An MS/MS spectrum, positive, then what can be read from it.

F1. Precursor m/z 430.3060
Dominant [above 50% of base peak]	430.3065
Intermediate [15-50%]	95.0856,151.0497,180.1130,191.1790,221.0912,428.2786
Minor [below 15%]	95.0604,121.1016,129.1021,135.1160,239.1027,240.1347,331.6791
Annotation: Ion C25H40N3O3+, likely [M+H]+ of C25H39N3O3; structure open. This scan alone may not settle the call. tR 460 s.
Peak assignments: 95.0604 C5H7N2+; 95.0856 C7H11+; 129.1021 C6H13N2O+; 151.0497 C7H7N2O2+; 180.1130 C9H14N3O+; 221.0912 C11H13N2O3+; 240.1347 C11H18N3O3+; 430.3065 C25H40N3O3+ (precursor)

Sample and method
Source: Dactylospongia (sponge)
Preparation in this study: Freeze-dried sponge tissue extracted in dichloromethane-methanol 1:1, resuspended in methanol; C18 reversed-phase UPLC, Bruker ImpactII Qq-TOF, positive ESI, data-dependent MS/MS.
Material: frozen sponge tissue
Method: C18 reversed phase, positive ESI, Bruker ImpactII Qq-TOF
Extract: dichloromethane-methanol (1:1)
Setting: Solomon Islands
Project: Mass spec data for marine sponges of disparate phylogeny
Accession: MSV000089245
